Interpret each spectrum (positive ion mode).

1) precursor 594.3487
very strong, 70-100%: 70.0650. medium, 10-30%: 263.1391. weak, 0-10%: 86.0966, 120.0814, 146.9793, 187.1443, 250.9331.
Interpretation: Best ion formula, uncertain: C29H48N5O8+. Estimated probability 0.76. It comes off at 282 s. Energy setting: 50.
Annotated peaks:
- 70.0650 = C4H8N+
- 86.0966 = C5H12N+
- 187.1443 = C9H19N2O2+
- 263.1391 = C14H19N2O3+

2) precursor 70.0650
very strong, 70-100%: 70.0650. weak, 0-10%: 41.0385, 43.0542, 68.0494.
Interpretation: The ion is C4H8N+. Estimated probability 0.99. It comes off at 283 s. Energy setting: 50.
Annotated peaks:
- 41.0385 = C3H5+
- 43.0542 = C3H7+
- 70.0650 = C4H8N+ precursor

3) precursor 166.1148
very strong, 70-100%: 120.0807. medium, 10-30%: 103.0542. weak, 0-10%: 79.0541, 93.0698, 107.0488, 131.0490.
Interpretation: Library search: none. Formula: undetermined. The spectrum may be mixed. It comes off at 284 s. Energy setting: 50.

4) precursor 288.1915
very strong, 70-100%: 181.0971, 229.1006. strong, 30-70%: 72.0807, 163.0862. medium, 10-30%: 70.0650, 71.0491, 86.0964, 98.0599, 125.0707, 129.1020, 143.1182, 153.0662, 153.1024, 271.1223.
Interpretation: The ion is C13H26N3O4+. This scan alone may not settle the call. Some main peaks are unassigned, so the spectrum may be mixed. The spectrum may be mixed. It comes off at 284 s. Energy setting: 50.

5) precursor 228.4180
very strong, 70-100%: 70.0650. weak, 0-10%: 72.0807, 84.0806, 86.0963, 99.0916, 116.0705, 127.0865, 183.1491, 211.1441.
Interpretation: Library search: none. Formula: undetermined. The spectrum may be mixed. It comes off at 285 s. Energy setting: 50.

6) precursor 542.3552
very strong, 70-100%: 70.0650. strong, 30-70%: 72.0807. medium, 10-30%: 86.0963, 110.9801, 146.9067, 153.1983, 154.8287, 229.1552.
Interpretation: Ion C26H48N5O7+, likely [M+H]+ of C26H47N5O7; structure open. Estimated probability 0.85. It comes off at 285 s. Energy setting: 50.
Annotated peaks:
- 70.0650 = C4H8N+
- 72.0807 = C4H10N+
- 86.0963 = C5H12N+
- 229.1552 = C11H21N2O3+

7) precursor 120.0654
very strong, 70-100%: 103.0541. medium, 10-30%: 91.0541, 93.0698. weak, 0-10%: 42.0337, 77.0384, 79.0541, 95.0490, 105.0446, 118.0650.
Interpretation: The ion is C4H10NO3+. This scan alone may not settle the call. The spectrum may be mixed. It comes off at 285 s. Energy setting: 50.

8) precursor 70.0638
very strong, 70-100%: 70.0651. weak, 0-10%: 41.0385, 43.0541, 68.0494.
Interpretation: Best ion formula, uncertain: C4H8N+. Estimated probability 0.88. It comes off at 285 s. Energy setting: 50.
Annotated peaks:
- 41.0385 = C3H5+
- 43.0541 = C3H7+
- 70.0651 = C4H8N+ precursor

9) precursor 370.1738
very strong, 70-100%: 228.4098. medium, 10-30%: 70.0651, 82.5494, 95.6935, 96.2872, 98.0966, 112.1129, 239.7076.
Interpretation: The ion is C15H29KN3O5+. This ion alone may not settle the call. Some main peaks are unassigned, so the spectrum may be mixed. It comes off at 286 s. Energy setting: 50.

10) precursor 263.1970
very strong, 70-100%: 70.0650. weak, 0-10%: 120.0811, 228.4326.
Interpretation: Best ion formula, uncertain: C12H27N2O4+. This ion alone may not settle the call. Estimated probability 0.63. The spectrum may be mixed. It comes off at 286 s. Energy setting: 50.
Annotated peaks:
- 70.0650 = C4H8N+

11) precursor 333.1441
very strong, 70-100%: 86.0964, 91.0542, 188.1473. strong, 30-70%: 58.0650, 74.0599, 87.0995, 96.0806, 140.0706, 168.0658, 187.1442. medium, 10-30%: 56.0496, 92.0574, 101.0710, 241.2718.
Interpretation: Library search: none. Formula: undetermined. Small ions: 168.0658 C8H10NO3+, 140.0706 C7H10NO2+, 101.0710 C4H9N2O+, 96.0806 C6H10N+, 91.0542 C7H7+, 86.0964 C5H12N+, 74.0599 C3H8NO+, 58.0650 C3H8N+, 56.0496 C3H6N+. Possible markers: 91.0542 (benzyl or tropylium), 86.0964 (leucine or isoleucine immonium). The spectrum may be mixed. It comes off at 287 s. Energy setting: 50.

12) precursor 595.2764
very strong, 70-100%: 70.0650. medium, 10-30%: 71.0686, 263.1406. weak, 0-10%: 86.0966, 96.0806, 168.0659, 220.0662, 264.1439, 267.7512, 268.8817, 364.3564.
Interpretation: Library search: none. Formula: undetermined. Small ions: 168.0659 C8H10NO3+, 70.0650 C4H8N+. Possible markers: 70.0650 (proline immonium). The spectrum may be mixed. It comes off at 287 s. Energy setting: 50.

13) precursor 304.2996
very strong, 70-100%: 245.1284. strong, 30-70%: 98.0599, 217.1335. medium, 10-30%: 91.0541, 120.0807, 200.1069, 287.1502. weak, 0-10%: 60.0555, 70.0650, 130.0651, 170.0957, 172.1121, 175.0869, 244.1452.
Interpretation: Best ion formula, uncertain: C21H38N+. Some main peaks are unassigned, so the spectrum may be mixed. The spectrum may be mixed. It comes off at 287 s. Energy setting: 50.

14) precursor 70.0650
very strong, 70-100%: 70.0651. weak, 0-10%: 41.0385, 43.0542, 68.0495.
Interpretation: The ion is C4H8N+. Estimated probability 0.99. It comes off at 288 s. Energy setting: 50.
Annotated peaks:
- 41.0385 = C3H5+
- 43.0542 = C3H7+
- 70.0651 = C4H8N+ precursor

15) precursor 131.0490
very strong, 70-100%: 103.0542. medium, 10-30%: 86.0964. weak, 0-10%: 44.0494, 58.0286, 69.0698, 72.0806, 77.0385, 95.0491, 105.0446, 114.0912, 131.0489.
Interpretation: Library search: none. Formula: undetermined. Neutral losses: CO to 103.0542. Small ions: 103.0542 C8H7+, 77.0385 C6H5+. It comes off at 288 s. Energy setting: 50.

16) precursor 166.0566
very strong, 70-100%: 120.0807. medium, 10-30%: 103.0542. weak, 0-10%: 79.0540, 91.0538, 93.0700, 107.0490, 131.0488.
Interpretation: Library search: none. Formula: undetermined. Small ions: 120.0807 C8H10N+, 103.0542 C8H7+. Possible markers: 120.0807 (phenylalanine immonium). The spectrum may be mixed. It comes off at 288 s. Energy setting: 50.

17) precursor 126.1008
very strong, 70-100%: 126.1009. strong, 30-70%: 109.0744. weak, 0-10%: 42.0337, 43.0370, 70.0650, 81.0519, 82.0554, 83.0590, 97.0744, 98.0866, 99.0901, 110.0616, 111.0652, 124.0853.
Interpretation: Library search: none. Formula: undetermined. Neutral losses: NH3 to 109.0744, HCN to 99.0901. It comes off at 289 s. Energy setting: 50.

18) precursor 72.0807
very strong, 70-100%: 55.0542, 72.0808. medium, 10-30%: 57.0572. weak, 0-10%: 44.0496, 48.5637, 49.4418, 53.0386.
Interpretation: The ion is C4H10N+. Possibly formed in the source. Estimated probability 1.00. It comes off at 289 s. Energy setting: 50.
Annotated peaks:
- 55.0542 = C4H7+
- 72.0808 = C4H10N+ precursor

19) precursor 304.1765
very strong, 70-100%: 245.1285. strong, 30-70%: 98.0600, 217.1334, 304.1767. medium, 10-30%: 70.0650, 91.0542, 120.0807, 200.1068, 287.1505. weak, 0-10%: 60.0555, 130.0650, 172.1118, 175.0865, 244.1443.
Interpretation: Likely N=C(N)NCCCC1NC(=O)C(Cc2ccccc2)NC1=O or a close isomer (C15H21N5O2, [M+H]+). Likely class: Carboxylic acids and derivatives. Estimated probability 0.77. It comes off at 290 s. Energy setting: 50.
Possible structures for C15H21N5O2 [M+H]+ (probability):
- 0.77 N=C(N)NCCCC1NC(=O)C(Cc2ccccc2)NC1=O
- 0.23 other
Annotated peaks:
- 70.0650 = C4H8N+
- 91.0542 = C7H7+
- 98.0600 = C5H8NO+
- 120.0807 = C8H10N+
- 130.0650 = C9H8N+
- 172.1118 = C12H14N+
- 175.0865 = C10H11N2O+
- 200.1068 = C13H14NO+
- 217.1334 = C13H17N2O+
- 244.1443 = C14H18N3O+
- 245.1285 = C14H17N2O2+
- 287.1505 = C15H19N4O2+
- 304.1767 = C15H22N5O2+ precursor

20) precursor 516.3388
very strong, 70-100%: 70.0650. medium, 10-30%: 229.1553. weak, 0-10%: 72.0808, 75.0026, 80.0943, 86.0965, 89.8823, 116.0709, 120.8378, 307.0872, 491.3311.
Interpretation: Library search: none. Formula: undetermined. Small ions: 116.0709 C5H10NO2+, 86.0965 C5H12N+, 72.0808 C4H10N+, 70.0650 C4H8N+. Possible markers: 70.0650 (proline immonium). It comes off at 290 s. Energy setting: 50.

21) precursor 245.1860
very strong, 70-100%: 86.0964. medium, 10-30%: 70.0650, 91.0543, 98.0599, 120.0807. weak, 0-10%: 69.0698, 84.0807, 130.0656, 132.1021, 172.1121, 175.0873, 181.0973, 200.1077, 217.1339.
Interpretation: [M+H]+ of C12H24N2O3; a weak lead is H-Leu-Ile-OH, CCC(C)C(NC(=O)C(N)CC(C)C)C(=O)O or something close to it. Estimated probability 0.55. It comes off at 291 s. Energy setting: 50.
Annotated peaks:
- 69.0698 = C5H9+
- 70.0650 = C4H8N+
- 86.0964 = C5H12N+
- 91.0543 = C7H7+
- 98.0599 = C5H8NO+
- 120.0807 = C8H10N+

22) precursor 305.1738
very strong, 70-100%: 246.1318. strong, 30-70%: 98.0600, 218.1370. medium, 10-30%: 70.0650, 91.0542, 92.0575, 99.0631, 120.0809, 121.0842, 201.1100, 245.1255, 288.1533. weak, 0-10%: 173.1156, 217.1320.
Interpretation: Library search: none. Formula: undetermined. Small ions: 120.0809 C8H10N+, 98.0600 C5H8NO+, 91.0542 C7H7+, 70.0650 C4H8N+. Possible markers: 120.0809 (phenylalanine immonium), 91.0542 (benzyl or tropylium). The spectrum may be mixed. It comes off at 291 s. Energy setting: 50.

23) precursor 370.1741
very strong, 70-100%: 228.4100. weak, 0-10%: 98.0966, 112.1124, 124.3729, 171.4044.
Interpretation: The ion is C15H29KN3O5+. This ion alone may not settle the call. Some main peaks are unassigned, so the spectrum may be mixed. It comes off at 291 s. Energy setting: 50.

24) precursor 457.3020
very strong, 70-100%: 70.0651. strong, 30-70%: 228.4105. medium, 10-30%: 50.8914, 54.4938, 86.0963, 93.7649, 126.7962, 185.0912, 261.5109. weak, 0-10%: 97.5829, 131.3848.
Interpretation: Best ion formula, uncertain: C22H41N4O6+. Estimated probability 0.54. It comes off at 291 s. Energy setting: 50.
Annotated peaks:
- 70.0651 = C4H8N+
- 86.0963 = C5H12N+
- 185.0912 = C8H13N2O3+

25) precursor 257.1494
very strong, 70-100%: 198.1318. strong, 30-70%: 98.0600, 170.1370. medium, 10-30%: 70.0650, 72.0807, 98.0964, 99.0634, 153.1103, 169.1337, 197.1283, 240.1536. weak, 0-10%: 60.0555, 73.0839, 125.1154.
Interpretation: The ion is C12H21N2O4+. This scan alone may not settle the call. Some main peaks are unassigned, so the spectrum may be mixed. The spectrum may be mixed. It comes off at 291 s. Energy setting: 50.

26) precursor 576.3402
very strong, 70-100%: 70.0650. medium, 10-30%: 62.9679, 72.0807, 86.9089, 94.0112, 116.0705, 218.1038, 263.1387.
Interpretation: Best ion formula, uncertain: C29H46N5O7+. Estimated probability 0.80. It comes off at 291 s. Energy setting: 50.
Annotated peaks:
- 70.0650 = C4H8N+
- 72.0807 = C4H10N+
- 116.0705 = C5H10NO2+
- 218.1038 = C10H12N5O+
- 263.1387 = C14H19N2O3+

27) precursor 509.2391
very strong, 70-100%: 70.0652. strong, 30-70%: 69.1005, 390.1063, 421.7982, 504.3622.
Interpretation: Best ion formula, uncertain: C27H33N4O6+. This ion alone may not settle the call. Some main peaks are unassigned, so the spectrum may be mixed. It comes off at 291 s. Energy setting: 50.

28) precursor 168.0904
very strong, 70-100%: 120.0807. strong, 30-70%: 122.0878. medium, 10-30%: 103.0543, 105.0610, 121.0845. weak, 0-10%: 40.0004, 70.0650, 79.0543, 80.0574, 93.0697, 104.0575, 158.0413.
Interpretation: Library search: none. Formula: undetermined. Small ions: 120.0807 C8H10N+, 103.0543 C8H7+. Possible markers: 120.0807 (phenylalanine immonium). It comes off at 292 s. Energy setting: 50.

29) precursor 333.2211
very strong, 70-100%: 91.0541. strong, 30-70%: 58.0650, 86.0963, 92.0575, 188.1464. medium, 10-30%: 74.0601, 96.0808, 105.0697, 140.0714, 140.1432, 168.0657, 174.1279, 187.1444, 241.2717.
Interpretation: Ion C15H30N3O5+, likely [M+H]+ of C15H29N3O5; structure open. The selected precursor is its M+1 isotope peak. Estimated probability 0.88. The spectrum may be mixed. It comes off at 292 s. Energy setting: 50.

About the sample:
Source: Escherichia coli
Instrument: Thermo Orbitrap Exploris 240
Time: 0 h
Strain: clinical isolate
Dose: 4x MIC
Material: culture supernatant
Dataset: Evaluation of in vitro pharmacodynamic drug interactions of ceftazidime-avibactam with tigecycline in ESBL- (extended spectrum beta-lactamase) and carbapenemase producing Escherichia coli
